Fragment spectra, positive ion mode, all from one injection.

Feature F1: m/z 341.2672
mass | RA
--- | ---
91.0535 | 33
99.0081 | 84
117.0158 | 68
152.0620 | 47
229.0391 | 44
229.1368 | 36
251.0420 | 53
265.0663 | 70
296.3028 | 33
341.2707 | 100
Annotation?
Best ion formula, uncertain: C20H37O4+. The call may need more than this one scan. RT = 3.5 min

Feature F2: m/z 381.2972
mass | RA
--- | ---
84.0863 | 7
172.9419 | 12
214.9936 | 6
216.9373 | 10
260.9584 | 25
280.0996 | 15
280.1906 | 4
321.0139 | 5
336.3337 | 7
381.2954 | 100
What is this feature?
Ion formula C21H42NaO4+; adduct and structure open. Another ion of the same compound would help confirm this. RT = 3.5 min

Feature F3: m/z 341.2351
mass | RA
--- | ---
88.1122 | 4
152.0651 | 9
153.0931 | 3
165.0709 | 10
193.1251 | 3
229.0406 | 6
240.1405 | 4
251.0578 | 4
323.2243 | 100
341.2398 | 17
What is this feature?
Reads as calcium adduct ion (CaC18H37O3+). RT = 3.2 min

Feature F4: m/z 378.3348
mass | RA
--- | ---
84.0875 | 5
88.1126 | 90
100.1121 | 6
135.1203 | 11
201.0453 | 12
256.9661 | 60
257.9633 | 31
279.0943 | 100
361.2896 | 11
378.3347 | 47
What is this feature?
Small ions: 100.1121 C6H14N+, 88.1126 C5H14N+. RT = 2.0 min

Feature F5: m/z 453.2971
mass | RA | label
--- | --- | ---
88.1110 | 2 | 
127.0187 | 3 | 
271.2664 | 2 | 
327.2898 | 100 | C20H39O3+ (loss of C2H7O4P)
435.2908 | 14 | 
435.3197 | 7 | 
Best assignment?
Ion C22H46O7P+, likely [M+H]+ of C22H45O7P; structure open. Likely class: Glycerophospholipids. RT = 3.2 min.
Candidates for C22H45O7P [M+H]+, with the chance of each: 5% CCCCCCCCCCCCCCCCC(=O)OCC(O)COP(=O)(O)OCC (in silico); 5% CCCCCCCCCCCCCCCCC(=O)OCC(O)COP(=O)(OC)OC (in silico); 90% other

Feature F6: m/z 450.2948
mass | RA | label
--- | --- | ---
85.0286 | 3 | C4H5O2+
144.1001 | 1 | 
278.2826 | 22 | C19H36N+ (loss of C3H9O6P)
296.2933 | 14 | C19H38NO+ (loss of C3H7O5P)
376.2536 | 2 | 
376.2708 | 1 | 
391.2692 | 6 | 
391.2975 | 2 | C21H44O4P+ (loss of CHNO2)
432.2869 | 13 | C22H43NO5P+ (loss of H2O)
450.2980 | 100 | C22H45NO6P+ precursor
What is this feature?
Best ion formula, uncertain: C22H45NO6P+. RT = 1.8 min

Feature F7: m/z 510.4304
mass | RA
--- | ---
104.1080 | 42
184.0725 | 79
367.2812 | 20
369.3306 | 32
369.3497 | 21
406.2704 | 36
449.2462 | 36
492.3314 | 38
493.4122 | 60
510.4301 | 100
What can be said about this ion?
Small ions: 104.1080 C5H14NO+. Possible markers: 104.1080 (choline). RT = 3.1 min

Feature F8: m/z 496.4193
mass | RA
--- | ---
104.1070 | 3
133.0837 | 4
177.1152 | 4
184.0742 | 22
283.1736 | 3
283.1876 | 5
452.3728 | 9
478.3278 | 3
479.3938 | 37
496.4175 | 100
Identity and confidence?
Precursor loses NH3 to 479.3938. Small ions: 104.1070 C5H14NO+. RT = 2.5 min

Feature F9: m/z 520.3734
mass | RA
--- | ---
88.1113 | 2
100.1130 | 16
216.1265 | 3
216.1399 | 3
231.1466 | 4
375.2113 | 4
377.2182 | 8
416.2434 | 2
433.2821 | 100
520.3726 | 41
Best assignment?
Formula candidates: C29H50N3O5+, score 0.09. Small ions: 100.1130 C6H14N+. RT = 3.3 min

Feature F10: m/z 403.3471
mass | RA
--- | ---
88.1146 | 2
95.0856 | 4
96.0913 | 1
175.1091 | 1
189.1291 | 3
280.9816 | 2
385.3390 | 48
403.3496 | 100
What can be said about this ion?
Precursor loses H2O to 385.3390. Small ions: 95.0856 C7H11+. RT = 3.4 min

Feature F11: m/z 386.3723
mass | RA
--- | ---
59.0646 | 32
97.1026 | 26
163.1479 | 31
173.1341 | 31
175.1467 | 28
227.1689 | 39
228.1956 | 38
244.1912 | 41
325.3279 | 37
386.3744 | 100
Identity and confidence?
Small ions: 163.1479 C12H19+. RT = 3.3 min

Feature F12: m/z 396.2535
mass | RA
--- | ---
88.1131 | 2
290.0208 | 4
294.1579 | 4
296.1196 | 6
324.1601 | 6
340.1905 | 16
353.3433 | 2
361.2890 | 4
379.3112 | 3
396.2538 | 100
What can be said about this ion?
Best ion formula, uncertain: C25H34NO3+. This scan alone may not settle the call. RT = 2.7 min

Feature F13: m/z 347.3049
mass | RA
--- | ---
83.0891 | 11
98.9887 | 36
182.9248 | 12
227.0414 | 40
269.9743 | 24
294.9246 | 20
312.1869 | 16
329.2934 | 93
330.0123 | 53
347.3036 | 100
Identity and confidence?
Best ion formula, uncertain: C20H44O2P+. This scan alone may not settle the call. RT = 3.2 min

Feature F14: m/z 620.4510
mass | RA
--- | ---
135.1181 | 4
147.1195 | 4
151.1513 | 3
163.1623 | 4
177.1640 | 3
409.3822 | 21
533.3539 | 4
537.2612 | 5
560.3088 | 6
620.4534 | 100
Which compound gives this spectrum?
Best ion formula, uncertain: C36H62NO7+. RT = 2.7 min

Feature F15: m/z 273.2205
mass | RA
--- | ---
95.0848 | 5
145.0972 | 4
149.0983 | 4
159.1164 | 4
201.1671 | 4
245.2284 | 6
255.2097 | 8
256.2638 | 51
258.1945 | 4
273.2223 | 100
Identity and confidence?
Best ion formula, uncertain: C19H29O+. RT = 2.5 min

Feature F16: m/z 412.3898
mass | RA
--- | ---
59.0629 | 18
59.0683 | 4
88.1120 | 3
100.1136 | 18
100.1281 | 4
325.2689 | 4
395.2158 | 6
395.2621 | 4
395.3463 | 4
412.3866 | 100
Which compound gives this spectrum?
Small ions: 88.1120 C5H14N+. RT = 2.7 min

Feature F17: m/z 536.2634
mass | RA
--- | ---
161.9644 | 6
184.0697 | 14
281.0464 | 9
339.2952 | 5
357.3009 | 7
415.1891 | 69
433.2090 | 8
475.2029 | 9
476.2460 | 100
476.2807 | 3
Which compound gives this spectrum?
Formula candidates: C26H43NNaO7S+, score 0.23. Precursor loses C2H4O2 to 476.2460. RT = 2.0 min

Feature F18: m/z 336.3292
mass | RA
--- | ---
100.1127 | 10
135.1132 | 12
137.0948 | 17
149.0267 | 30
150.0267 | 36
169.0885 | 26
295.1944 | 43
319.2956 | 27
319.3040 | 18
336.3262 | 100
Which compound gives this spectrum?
Precursor loses NH3 to 319.3040. Small ions: 100.1127 C6H14N+. RT = 2.6 min

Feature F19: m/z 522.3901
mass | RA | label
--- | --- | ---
86.0973 | 7 | C5H12N+
102.1285 | 71 | C6H16N+
132.1376 | 100 | C7H18NO+
184.0648 | 5 | 
184.0716 | 35 | 
184.0910 | 7 | 
434.2794 | 14 | 
435.2900 | 65 | 
504.3577 | 17 | 
522.3914 | 93 | C27H57NO6P+ precursor
Best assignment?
Best ion formula, uncertain: C27H57NO6P+. Likely class: Glycerophospholipids. RT = 3.3 min

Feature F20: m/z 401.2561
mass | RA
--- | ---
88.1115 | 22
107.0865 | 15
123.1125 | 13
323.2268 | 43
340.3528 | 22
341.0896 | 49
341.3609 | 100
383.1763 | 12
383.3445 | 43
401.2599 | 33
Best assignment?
Small ions: 107.0865 C8H11+, 88.1115 C5H14N+. RT = 3.2 min

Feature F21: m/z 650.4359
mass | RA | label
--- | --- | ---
88.1122 | 1 | C5H14N+
184.0735 | 22 | C5H15NO4P+
307.2574 | 2 | 
560.6147 | 1 | 
563.4065 | 5 | C30H60O7P+ (loss of C3H5NO2)
588.2381 | 1 | 
588.3278 | 2 | 
619.8402 | 2 | 
650.4349 | 100 | C33H65NO9P+ precursor
Which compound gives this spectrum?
Probably PC 25:1;O, C33H64NO9P, as [M+H]+. RT = 2.5 min

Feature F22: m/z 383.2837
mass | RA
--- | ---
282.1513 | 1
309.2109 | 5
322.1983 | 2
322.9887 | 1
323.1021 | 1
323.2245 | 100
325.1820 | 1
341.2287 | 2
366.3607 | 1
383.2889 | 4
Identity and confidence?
Formula candidates: C20H39N4OS+, score 0.11. RT = 3.1 min

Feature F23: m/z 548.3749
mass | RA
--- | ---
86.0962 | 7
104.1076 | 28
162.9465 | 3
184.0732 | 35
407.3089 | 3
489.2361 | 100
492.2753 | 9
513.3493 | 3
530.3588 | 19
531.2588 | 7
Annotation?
Small ions: 104.1076 C5H14NO+, 86.0962 C5H12N+. Possible markers: 104.1076 (choline). RT = 2.0 min

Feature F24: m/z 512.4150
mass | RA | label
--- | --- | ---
89.0564 | 2 | 
133.0870 | 6 | 
177.1129 | 3 | C8H17O4+
327.2012 | 33 | C14H31O8+ (loss of C12H27N)
452.1732 | 6 | 
452.1977 | 3 | 
495.3635 | 3 | 
495.3861 | 6 | C26H55O8+ (loss of NH3)
495.4093 | 2 | 
512.4144 | 100 | C26H58NO8+ precursor
What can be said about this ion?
Best ion formula, uncertain: C26H58NO8+. This scan alone may not settle the call. RT = 1.6 min.
Candidates for C26H54O8 [M+NH4]+, with the chance of each: 41% Dodecylheptaglycol, CCCCCCCCCCCCOCCOCCOCCOCCOCCOCCOCCO; 59% other

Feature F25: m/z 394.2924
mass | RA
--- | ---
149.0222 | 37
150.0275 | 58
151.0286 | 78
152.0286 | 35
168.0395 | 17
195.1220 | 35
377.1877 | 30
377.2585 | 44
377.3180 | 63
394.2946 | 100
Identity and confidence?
Small ions: 168.0395 C6H6N3O3+. RT = 3.5 min

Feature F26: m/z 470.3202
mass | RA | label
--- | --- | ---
127.0149 | 4 | 
165.0334 | 3 | 
271.2606 | 5 | 
326.2671 | 1 | 
327.2887 | 100 | C20H39O3+ (loss of C2H10NO4P)
417.4143 | 1 | 
435.2846 | 53 | C22H44O6P+ (loss of H2O + NH3)
453.2907 | 22 | 
Which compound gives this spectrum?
Ion C22H49NO7P+, likely [M+NH4]+ of C22H45O7P; structure open. Likely class: Glycerophospholipids. RT = 3.1 min.
Candidates for C22H45O7P [M+NH4]+, with the chance of each: 14% CCCCCCCCCCCCCCCCC(=O)OCC(O)COP(=O)(OC)OC (in silico); 5% CCCCCCCCCCCCCCCCC(=O)OCC(O)COP(=O)(O)OCC (in silico); 81% other

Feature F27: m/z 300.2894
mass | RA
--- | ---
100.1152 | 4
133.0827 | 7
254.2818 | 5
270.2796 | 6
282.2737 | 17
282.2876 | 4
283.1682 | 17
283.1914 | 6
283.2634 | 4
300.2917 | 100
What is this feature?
Best ion formula, uncertain: C18H38NO2+. RT = 2.4 min

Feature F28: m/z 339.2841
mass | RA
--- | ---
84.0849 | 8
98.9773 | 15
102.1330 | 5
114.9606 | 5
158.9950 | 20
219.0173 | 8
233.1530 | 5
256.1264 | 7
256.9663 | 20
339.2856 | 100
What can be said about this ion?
Best ion formula, uncertain: C19H40NaO3+. Another ion of the same compound would help confirm this. RT = 3.3 min

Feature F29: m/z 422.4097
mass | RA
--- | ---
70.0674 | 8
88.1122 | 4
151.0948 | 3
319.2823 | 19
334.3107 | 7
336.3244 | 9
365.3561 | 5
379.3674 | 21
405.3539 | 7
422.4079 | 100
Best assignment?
Small ions: 88.1122 C5H14N+. RT = 2.8 min

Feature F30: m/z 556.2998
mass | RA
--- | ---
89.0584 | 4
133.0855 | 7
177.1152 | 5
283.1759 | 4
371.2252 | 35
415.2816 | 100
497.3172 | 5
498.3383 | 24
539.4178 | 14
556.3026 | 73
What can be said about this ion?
Best ion formula, uncertain: C28H47NO8P+. RT = 1.5 min

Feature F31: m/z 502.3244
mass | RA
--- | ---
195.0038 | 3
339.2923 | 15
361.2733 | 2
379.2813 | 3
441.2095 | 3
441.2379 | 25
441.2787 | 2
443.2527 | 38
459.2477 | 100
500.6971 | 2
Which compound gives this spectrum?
Best ion formula, uncertain: C24H50NNaO6P+. The call may need more than this one scan. RT = 1.9 min

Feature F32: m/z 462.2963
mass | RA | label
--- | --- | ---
198.0507 | 1 | 
247.2413 | 1 | C18H31+
290.2823 | 11 | C20H36N+ (loss of C3H9O6P)
308.2943 | 13 | C20H38NO+ (loss of C3H7O5P)
388.2588 | 3 | C20H39NO4P+ (loss of C3H6O2)
444.2852 | 13 | C23H43NO5P+ (loss of H2O)
462.2957 | 100 | C23H45NO6P+ precursor
What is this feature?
A weak lead: LPE O-18:3, C23H44NO6P, [M+H]+. Another ion of the same compound would help confirm this. RT = 1.6 min

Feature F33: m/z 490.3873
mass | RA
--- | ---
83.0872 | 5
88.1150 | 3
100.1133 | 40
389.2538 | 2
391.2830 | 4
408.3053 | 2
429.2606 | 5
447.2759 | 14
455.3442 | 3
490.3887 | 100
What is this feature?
Ion formula C30H52NO4+; adduct and structure open. This scan alone may not settle the call. RT = 3.0 min

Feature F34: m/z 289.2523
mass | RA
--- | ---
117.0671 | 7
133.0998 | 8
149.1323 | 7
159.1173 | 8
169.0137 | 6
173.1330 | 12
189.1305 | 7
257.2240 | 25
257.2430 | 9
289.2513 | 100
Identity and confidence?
Ion formula C20H33O+; adduct and structure open. RT = 2.4 min

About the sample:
Organism: Mus musculus
Run details: health: control; enos background: +/+; genotype: db/m; material: sciatic nerve
Project: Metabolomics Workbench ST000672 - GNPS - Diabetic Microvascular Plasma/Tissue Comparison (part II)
